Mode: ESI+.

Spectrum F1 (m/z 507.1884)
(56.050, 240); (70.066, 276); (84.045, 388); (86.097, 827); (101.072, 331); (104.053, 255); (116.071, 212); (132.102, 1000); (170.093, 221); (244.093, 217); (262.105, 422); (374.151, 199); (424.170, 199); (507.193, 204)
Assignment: Small ions: 170.093 C7H12N3O2+, 132.102 C6H14NO2+, 116.071 C5H10NO2+, 101.072 C4H9N2O+, 86.097 C5H12N+, 84.045 C4H6NO+, 70.066 C4H8N+. Retention time: 1.4 min.

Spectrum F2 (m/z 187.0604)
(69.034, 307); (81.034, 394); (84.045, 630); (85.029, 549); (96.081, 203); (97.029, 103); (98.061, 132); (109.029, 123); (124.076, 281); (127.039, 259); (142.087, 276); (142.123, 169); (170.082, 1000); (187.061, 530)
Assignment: The ion is C8H11O5+. A better scan would help confirm this. Some main peaks are unassigned, so the spectrum may be mixed. Retention time: 1.4 min.

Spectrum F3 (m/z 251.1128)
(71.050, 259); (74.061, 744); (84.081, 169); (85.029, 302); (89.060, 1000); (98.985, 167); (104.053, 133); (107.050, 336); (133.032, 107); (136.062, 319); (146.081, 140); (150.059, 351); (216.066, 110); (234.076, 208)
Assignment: Precursor loses C6H10O5 to 89.060, C6H12O6 to 71.050. Small ions: 146.081 C6H12NO3+, 89.060 C4H9O2+, 85.029 C4H5O2+, 84.081 C5H10N+, 74.061 C3H8NO+, 71.050 C4H7O+. Retention time: 1.5 min.

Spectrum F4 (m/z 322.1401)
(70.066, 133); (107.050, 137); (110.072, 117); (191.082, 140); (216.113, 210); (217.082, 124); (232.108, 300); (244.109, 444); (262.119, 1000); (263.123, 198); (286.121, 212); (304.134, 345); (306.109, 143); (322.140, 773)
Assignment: C15H20N3O5+; most likely C15H19N3O5 as [M+H]+. No structure assigned. Retention time: 1.5 min.
Peak assignments: 322.140: C15H20N3O5+ precursor | 306.109: C14H16N3O5+ loss of CH4 | 286.121: C15H16N3O3+ loss of 2 H2O | 262.119: C13H16N3O3+ loss of C2H4O2 | 244.109: C13H14N3O2+ loss of C2H6O3 | 217.082: C8H13N2O5+ | 216.113: C12H14N3O+ | 191.082: C10H11N2O2+ | 110.072: C5H8N3+ | 107.050: C7H7O+ | 70.066: C4H8N+

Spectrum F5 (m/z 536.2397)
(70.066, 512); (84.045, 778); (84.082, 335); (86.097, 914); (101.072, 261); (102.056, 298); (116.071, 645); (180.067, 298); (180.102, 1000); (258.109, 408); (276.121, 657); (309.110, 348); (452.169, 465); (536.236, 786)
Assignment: Small ions: 116.071 C5H10NO2+, 102.056 C4H8NO2+, 101.072 C4H9N2O+, 86.097 C5H12N+, 84.082 C5H10N+, 84.045 C4H6NO+. Retention time: 1.5 min.

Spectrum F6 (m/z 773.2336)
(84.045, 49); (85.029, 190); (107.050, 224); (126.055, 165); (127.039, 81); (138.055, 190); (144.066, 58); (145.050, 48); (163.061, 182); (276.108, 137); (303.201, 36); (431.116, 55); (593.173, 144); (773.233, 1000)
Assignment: C28H46NaO23+; most likely C28H46O23 as [M+Na]+. No structure assigned. This ion alone may not settle the call. Retention time: 1.6 min.
Peak assignments: 773.233: C28H46NaO23+ precursor | 593.173: C22H34NaO17+ | 163.061: C6H11O5+ | 145.050: C6H9O4+ | 127.039: C6H7O3+ | 107.050: C7H7O+ | 85.029: C4H5O2+

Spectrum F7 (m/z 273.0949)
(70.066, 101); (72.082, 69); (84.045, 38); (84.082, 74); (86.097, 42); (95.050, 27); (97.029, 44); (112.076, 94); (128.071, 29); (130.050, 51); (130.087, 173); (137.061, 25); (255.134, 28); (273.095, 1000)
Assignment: Small ions: 137.061 C8H9O2+, 130.087 C6H12NO2+, 130.050 C5H8NO3+, 128.071 C6H10NO2+, 112.076 C6H10NO+, 97.029 C5H5O2+, 95.050 C6H7O+, 86.097 C5H12N+, 84.082 C5H10N+, 84.045 C4H6NO+, 72.082 C4H10N+. Retention time: 1.6 min.

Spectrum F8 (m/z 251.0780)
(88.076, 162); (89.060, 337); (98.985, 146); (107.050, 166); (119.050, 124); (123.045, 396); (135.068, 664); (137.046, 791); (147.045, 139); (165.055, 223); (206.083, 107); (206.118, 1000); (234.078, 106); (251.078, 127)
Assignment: Small ions: 137.046 C5H5N4O+, 123.045 C7H7O2+, 107.050 C7H7O+, 89.060 C4H9O2+, 88.076 C4H10NO+. Retention time: 1.7 min.

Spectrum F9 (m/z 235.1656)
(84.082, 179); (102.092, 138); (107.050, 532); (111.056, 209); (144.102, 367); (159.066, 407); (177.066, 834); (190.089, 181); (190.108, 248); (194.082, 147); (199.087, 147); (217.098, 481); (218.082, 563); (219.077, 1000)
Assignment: Best ion formula, uncertain: C10H23N2O4+. This ion alone may not settle the call. Some main peaks are unassigned, so the spectrum may be mixed. Retention time: 1.8 min.

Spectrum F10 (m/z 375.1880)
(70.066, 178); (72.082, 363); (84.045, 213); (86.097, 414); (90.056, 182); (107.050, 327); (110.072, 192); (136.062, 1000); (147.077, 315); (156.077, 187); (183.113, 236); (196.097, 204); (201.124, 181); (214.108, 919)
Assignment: Best ion formula, uncertain: C15H27N4O7+. Retention time: 1.8 min.
Peak assignments: 214.108: C10H16NO4+ | 201.124: C9H17N2O3+ | 196.097: C10H14NO3+ | 183.113: C9H15N2O2+ | 156.077: C6H10N3O2+ | 147.077: C5H11N2O3+ | 110.072: C5H8N3+ | 107.050: C7H7O+ | 90.056: C3H8NO2+ | 86.097: C5H12N+ | 84.045: C4H6NO+ | 72.082: C4H10N+ | 70.066: C4H8N+

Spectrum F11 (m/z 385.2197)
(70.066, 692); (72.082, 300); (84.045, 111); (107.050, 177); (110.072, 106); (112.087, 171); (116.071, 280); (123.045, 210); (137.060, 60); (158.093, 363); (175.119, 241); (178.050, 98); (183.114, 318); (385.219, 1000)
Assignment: Small ions: 158.093 C6H12N3O2+, 123.045 C7H7O2+, 116.071 C5H10NO2+, 112.087 C5H10N3+, 110.072 C5H8N3+, 107.050 C7H7O+, 84.045 C4H6NO+, 72.082 C4H10N+. Retention time: 1.9 min.

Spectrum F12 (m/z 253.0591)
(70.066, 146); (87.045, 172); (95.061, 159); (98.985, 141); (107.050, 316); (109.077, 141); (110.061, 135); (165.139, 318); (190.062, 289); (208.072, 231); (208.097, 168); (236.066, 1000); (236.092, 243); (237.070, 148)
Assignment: Best ion formula, uncertain: C9H14KN2O4+. This ion alone may not settle the call. Retention time: 2.0 min.

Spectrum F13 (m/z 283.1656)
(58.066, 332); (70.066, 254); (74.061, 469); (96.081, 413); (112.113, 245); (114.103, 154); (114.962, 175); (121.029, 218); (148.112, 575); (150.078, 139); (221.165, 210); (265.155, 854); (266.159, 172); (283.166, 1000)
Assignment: Best ion formula, uncertain: C14H23N2O4+. Retention time: 2.0 min.
Peak assignments: 283.166: C14H23N2O4+ precursor | 265.155: C14H21N2O3+ loss of H2O | 221.165: C13H21N2O+ loss of CH2O3 | 148.112: C10H14N+ | 121.029: C7H5O2+ | 112.113: C7H14N+ | 96.081: C6H10N+ | 74.061: C3H8NO+ | 70.066: C4H8N+ | 58.066: C3H8N+

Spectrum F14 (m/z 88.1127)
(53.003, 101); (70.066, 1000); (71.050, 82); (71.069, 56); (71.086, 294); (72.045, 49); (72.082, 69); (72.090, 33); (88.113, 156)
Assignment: Precursor loses NH3 to 71.086. Retention time: 2.1 min.

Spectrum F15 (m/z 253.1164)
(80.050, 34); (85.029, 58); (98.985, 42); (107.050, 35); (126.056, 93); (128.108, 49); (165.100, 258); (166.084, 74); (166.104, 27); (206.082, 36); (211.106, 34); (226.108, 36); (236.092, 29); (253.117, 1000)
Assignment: [M+Na]+ of C10H18N2O4; best candidate, uncertain: N,N'-Diacetyl-lysine, CC(=O)NCCCCC(NC(C)=O)C(=O)O. Retention time: 2.1 min.
Chance of each structure for C10H18N2O4 [M+Na]+: N,N'-Diacetyl-lysine, CC(=O)NCCCCC(NC(C)=O)C(=O)O (0.58) | not listed (0.42)
Peak assignments: 253.117: C10H18N2NaO4+ precursor | 211.106: C8H16N2NaO3+ loss of C2H2O | 166.084: C7H13NNaO2+ loss of C3H5NO2 | 165.100: C7H14N2NaO+ loss of C3H4O3 | 128.108: C7H14NO+ | 126.056: C6H8NO2+ | 107.050: C7H7O+ | 85.029: C4H5O2+ | 80.050: C5H6N+

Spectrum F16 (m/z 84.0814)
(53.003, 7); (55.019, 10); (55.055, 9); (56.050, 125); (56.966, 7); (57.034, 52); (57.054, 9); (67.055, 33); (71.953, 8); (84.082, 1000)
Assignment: C5H10N+; most likely C5H9N as [M+H]+. No structure assigned. Retention time: 2.2 min.
Chance of each structure for C5H9N [M+H]+: Pentanenitrile, CCCCC#N (0.17) | 2-methyl-3-methylideneazetidine, C=C1CNC1C (0.04) | not listed (0.79)
Peak assignments: 84.082: C5H10N+ precursor | 67.055: C5H7+ loss of NH3 | 56.050: C3H6N+ loss of C2H4 | 55.055: C4H7+ loss of CH3N

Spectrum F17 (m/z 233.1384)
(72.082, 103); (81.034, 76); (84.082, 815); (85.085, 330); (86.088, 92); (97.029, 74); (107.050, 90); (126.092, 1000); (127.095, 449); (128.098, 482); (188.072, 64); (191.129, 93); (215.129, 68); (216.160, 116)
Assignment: Small ions: 126.092 C7H12NO+, 84.082 C5H10N+. Retention time: 2.2 min.

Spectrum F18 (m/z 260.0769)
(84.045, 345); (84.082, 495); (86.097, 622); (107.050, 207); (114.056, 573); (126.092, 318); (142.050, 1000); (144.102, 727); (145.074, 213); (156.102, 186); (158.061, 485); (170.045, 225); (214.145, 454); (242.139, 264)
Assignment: Precursor loses C6H8O6 to 84.045. Ranked ion formulas (unconfirmed): C10H14NO7+, score 0.89. The first would be C10H13NO7 as [M+H]+. Assuming C10H14NO7+: fragments: 170.045 C7H8NO4+, 144.102 C7H14NO2+, 142.050 C6H8NO3+, 126.092 C7H12NO+, 114.056 C5H8NO2+, 107.050 C7H7O+, 84.082 C5H10N+, 84.045 C4H6NO+. Retention time: 2.2 min.

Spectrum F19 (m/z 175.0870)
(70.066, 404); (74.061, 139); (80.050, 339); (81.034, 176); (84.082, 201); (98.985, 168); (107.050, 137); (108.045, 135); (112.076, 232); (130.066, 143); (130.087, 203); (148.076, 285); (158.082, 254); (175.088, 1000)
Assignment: The ion is C10H11N2O+. Retention time: 2.3 min.

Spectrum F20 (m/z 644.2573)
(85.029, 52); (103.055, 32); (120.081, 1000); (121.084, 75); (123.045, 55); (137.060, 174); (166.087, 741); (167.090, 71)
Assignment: Small ions: 123.045 C7H7O2+, 120.081 C8H10N+, 85.029 C4H5O2+. Ranked ion formulas (unconfirmed): C29H42NO15+, score 0.46. Retention time: 2.3 min.

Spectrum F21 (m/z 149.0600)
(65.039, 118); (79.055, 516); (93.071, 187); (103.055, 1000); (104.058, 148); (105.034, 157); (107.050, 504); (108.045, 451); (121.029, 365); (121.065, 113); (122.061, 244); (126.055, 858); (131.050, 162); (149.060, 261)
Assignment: C9H9O2+; most likely C9H8O2 as [M+H]+. No structure assigned. Retention time: 2.3 min.
Peak assignments: 149.060: C9H9O2+ precursor | 131.050: C9H7O+ loss of H2O | 121.065: C8H9O+ loss of CO | 121.029: C7H5O2+ loss of C2H4 | 107.050: C7H7O+ loss of C2H2O | 105.034: C7H5O+ loss of C2H4O | 103.055: C8H7+ loss of CH2O2 | 93.071: C7H9+ loss of C2O2 | 79.055: C6H7+ loss of C3H2O2 | 65.039: C5H5+ loss of C4H4O2

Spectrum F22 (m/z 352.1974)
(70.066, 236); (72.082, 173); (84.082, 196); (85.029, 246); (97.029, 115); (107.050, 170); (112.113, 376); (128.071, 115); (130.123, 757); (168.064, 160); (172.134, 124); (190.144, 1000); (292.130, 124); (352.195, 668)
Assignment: Precursor loses C6H10O5 to 190.144, C6H12O6 to 172.134. Ranked ion formulas (unconfirmed): C15H30NO8+, score 0.83. Assuming C15H30NO8+: fragment formulas: 190.144 C9H20NO3+, 172.134 C9H18NO2+, 107.050 C7H7O+, 97.029 C5H5O2+, 85.029 C4H5O2+. Retention time: 2.4 min.

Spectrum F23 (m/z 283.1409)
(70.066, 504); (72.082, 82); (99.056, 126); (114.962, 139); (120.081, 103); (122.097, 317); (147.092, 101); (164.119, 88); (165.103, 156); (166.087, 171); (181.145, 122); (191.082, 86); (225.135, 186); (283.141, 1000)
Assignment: Small ions: 165.103 C9H13N2O+, 164.119 C9H14N3+, 147.092 C9H11N2+, 122.097 C8H12N+, 120.081 C8H10N+, 99.056 C4H7N2O+. Retention time: 2.4 min.

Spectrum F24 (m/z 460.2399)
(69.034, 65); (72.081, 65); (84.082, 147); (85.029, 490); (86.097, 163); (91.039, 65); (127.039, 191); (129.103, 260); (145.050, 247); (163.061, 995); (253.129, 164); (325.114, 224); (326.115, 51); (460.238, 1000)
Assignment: Small ions: 145.050 C6H9O4+, 129.103 C6H13N2O+, 127.039 C6H7O3+, 91.039 C3H7O3+, 86.097 C5H12N+, 85.029 C4H5O2+, 84.082 C5H10N+, 72.081 C4H10N+, 69.034 C4H5O+. Retention time: 2.6 min.

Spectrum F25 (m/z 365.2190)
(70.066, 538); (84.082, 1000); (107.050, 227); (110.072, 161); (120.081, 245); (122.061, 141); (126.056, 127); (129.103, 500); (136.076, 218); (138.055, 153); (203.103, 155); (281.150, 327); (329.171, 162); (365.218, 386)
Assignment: Best ion formula, uncertain: C18H29N4O4+. This spectrum alone may not be enough to confirm it. Retention time: 2.7 min.
Peak assignments: 365.218: C18H29N4O4+ precursor | 281.150: C14H21N2O4+ loss of C4H8N2 | 203.103: C8H15N2O4+ | 138.055: C7H8NO2+ | 136.076: C8H10NO+ | 129.103: C6H13N2O+ | 126.056: C6H8NO2+ | 122.061: C7H8NO+ | 120.081: C8H10N+ | 110.072: C5H8N3+ | 107.050: C7H7O+ | 84.082: C5H10N+ | 70.066: C4H8N+

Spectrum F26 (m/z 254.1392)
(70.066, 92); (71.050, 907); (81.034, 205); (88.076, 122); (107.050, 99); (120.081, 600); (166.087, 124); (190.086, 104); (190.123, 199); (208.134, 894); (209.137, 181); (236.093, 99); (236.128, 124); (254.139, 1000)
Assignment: C13H20NO4+; most likely C13H19NO4 as [M+H]+. No structure assigned. Retention time: 2.8 min.
Peak assignments: 254.139: C13H20NO4+ precursor | 236.128: C13H18NO3+ loss of H2O | 208.134: C12H18NO2+ loss of CH2O2 | 190.123: C12H16NO+ loss of CH2O2 + H2O | 190.086: C11H12NO2+ loss of C2H8O2 | 166.087: C9H12NO2+ loss of C4H8O2 | 120.081: C8H10N+ | 107.050: C7H7O+ | 88.076: C4H10NO+ | 81.034: C5H5O+ | 71.050: C4H7O+ | 70.066: C4H8N+

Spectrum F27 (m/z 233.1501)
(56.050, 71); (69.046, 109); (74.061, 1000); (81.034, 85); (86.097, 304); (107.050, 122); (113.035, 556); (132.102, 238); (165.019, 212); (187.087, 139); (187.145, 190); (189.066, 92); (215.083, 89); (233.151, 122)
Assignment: C10H21N2O4+; most likely C10H20N2O4 as [M+H]+. No structure assigned. Retention time: 2.8 min.
Peak assignments: 233.151: C10H21N2O4+ precursor | 187.145: C9H19N2O2+ loss of CH2O2 | 132.102: C6H14NO2+ | 113.035: C4H5N2O2+ | 107.050: C7H7O+ | 86.097: C5H12N+ | 81.034: C5H5O+ | 74.061: C3H8NO+ | 69.046: C3H5N2+ | 56.050: C3H6N+

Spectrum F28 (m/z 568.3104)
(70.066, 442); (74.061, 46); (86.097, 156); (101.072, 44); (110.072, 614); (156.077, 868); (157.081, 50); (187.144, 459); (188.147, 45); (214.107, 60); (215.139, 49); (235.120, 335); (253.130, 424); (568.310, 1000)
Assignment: Small ions: 156.077 C6H10N3O2+, 110.072 C5H8N3+, 101.072 C4H9N2O+, 86.097 C5H12N+, 74.061 C3H8NO+, 70.066 C4H8N+. Retention time: 2.9 min.

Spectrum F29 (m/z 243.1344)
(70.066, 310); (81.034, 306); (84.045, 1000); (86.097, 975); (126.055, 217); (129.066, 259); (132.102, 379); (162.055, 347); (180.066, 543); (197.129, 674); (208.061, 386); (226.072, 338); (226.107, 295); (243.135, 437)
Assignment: C11H19N2O4+; most likely C11H18N2O4 as [M+H]+. No structure assigned. Retention time: 2.9 min.
Peak assignments: 243.135: C11H19N2O4+ precursor | 197.129: C10H17N2O2+ loss of CH2O2 | 180.066: C9H10NO3+ loss of C2H9NO | 162.055: C9H8NO2+ loss of C2H11NO2 | 132.102: C6H14NO2+ | 129.066: C5H9N2O2+ | 126.055: C6H8NO2+ | 86.097: C5H12N+ | 84.045: C4H6NO+ | 81.034: C5H5O+ | 70.066: C4H8N+

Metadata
Organism or sample type: Cyrtopodium glutiniferum
Mass spectrometer: Q Exactive Plus
Preparation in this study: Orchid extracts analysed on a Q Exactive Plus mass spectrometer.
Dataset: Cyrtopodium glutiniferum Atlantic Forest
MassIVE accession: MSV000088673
